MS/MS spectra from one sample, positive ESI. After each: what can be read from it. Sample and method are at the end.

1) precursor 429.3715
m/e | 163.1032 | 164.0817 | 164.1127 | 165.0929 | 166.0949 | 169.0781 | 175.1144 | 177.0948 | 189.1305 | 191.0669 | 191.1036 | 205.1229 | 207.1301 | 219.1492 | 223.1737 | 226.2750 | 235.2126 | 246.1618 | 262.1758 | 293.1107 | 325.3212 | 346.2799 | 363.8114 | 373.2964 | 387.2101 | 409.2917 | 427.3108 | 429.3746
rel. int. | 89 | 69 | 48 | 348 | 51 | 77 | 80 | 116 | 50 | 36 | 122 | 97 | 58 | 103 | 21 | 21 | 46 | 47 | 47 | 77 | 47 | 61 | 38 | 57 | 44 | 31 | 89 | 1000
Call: Composition C29H49O2+; not identified further. RT = 9.7 min

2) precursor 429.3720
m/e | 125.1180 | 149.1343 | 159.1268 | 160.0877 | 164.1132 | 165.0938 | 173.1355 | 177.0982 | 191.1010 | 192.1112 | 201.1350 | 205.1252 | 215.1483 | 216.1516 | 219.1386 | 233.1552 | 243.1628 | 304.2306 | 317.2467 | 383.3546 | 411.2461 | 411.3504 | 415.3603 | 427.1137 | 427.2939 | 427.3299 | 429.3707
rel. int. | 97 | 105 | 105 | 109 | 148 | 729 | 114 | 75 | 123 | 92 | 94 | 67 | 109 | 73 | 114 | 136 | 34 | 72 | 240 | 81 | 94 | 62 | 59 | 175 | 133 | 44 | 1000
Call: Ion formula probably C29H49O2+. Some main peaks are unassigned, so the spectrum may be mixed. RT = 9.7 min

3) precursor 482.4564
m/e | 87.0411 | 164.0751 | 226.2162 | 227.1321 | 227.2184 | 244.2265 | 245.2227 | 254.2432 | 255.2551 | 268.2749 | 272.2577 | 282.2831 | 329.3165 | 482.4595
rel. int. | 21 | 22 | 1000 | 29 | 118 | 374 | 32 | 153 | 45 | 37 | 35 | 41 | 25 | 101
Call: C30H60NO3+; most likely C30H59NO3 as [M+H]+. No structure assigned. Likely class: Fatty Acyls. This scan alone may not settle the call. RT = 9.7 min.
Annotated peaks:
  m/z 226.2162 C14H28NO+
  m/z 244.2265 C14H30NO2+
  m/z 482.4595 C30H60NO3+ precursor

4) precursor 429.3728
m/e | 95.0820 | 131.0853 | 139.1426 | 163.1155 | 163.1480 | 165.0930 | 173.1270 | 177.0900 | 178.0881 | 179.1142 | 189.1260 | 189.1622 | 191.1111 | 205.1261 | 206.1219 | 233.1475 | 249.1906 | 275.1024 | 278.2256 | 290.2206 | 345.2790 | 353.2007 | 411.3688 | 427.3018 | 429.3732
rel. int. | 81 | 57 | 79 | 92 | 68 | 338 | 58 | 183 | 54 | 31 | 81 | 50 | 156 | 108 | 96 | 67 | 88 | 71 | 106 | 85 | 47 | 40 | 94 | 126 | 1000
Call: Ion formula probably C29H49O2+. RT = 9.7 min

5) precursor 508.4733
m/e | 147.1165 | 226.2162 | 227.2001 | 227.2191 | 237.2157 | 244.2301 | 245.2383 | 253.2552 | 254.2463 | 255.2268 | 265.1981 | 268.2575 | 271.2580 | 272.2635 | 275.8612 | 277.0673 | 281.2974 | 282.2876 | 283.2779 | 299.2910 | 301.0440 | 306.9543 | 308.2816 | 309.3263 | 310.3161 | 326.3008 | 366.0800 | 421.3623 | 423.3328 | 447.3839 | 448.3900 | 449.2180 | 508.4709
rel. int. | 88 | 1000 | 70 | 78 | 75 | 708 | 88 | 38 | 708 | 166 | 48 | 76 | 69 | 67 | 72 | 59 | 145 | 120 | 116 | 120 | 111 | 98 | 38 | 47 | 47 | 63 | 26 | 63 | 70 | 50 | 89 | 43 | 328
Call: Probably Cer 32:2;O2, C32H61NO3, as [M+H]+. RT = 9.7 min.
Annotated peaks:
  m/z 147.1165 C11H15+
  m/z 226.2162 C14H28NO+
  m/z 227.2001 C14H27O2+
  m/z 254.2463 C16H32NO+
  m/z 508.4709 C32H62NO3+ precursor

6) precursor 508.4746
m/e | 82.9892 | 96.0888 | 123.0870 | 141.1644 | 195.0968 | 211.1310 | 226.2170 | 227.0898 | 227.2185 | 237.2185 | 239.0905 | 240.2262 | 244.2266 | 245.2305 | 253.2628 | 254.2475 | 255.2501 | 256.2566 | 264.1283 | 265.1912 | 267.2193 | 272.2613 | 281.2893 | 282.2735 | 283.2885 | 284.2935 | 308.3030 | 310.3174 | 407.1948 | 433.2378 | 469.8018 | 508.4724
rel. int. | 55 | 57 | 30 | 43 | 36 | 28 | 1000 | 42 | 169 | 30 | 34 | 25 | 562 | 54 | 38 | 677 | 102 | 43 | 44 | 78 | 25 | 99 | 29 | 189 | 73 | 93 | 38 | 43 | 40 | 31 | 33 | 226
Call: Probably Cer 32:2;O2, C32H61NO3, as [M+H]+. RT = 9.8 min.
Annotated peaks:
  m/z 141.1644 C10H21+
  m/z 226.2170 C14H28NO+
  m/z 244.2266 C14H30NO2+
  m/z 254.2475 C16H32NO+
  m/z 284.2935 C18H38NO+
  m/z 508.4724 C32H62NO3+ precursor

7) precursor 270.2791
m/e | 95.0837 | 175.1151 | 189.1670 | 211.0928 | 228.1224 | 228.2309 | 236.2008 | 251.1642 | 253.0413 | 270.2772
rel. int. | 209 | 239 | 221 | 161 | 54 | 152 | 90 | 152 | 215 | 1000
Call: Ion formula probably C17H36NO+. RT = 9.8 min

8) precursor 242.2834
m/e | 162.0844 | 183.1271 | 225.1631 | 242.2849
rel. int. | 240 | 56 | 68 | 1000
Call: Composition C16H36N+; not identified further. RT = 9.8 min

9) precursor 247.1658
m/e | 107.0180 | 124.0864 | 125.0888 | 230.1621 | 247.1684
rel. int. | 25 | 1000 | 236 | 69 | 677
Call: Composition C12H19N6+; not identified further. This scan alone may not settle the call. RT = 9.9 min.
Annotated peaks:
  m/z 124.0864 C6H10N3+
  m/z 247.1684 C12H19N6+ precursor

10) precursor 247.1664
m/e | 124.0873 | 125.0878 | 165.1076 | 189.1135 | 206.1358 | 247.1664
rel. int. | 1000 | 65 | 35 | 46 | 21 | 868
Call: Composition C12H19N6+; not identified further. This scan alone may not settle the call. RT = 10.0 min.
Annotated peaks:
  m/z 124.0873 C6H10N3+
  m/z 189.1135 C10H13N4+ loss of C2H6N2
  m/z 247.1664 C12H19N6+ precursor

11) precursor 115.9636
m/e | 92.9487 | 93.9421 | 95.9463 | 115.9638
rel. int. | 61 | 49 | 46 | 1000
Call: Likely inorganic or metal-containing ion. This scan alone may not settle the call. RT = 10.0 min

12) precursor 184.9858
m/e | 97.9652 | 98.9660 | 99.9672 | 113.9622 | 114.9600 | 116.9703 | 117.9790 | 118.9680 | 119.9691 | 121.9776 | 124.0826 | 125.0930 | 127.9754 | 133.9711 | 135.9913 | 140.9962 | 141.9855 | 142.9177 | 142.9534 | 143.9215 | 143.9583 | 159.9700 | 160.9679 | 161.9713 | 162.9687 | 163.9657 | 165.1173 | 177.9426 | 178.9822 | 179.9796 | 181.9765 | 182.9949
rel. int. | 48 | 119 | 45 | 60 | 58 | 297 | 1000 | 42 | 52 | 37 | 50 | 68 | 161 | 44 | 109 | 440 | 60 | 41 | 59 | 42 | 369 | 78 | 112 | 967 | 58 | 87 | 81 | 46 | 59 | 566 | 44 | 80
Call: Likely inorganic or metal-containing ion. RT = 10.0 min

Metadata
Organism: Homo sapiens
Acquired on: maXis
Preparation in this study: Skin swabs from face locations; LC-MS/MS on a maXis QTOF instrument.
Sample: material: facial skin swab; time: day 14, 0 hours after use; treatment: Colgate facial cleanser
Dataset: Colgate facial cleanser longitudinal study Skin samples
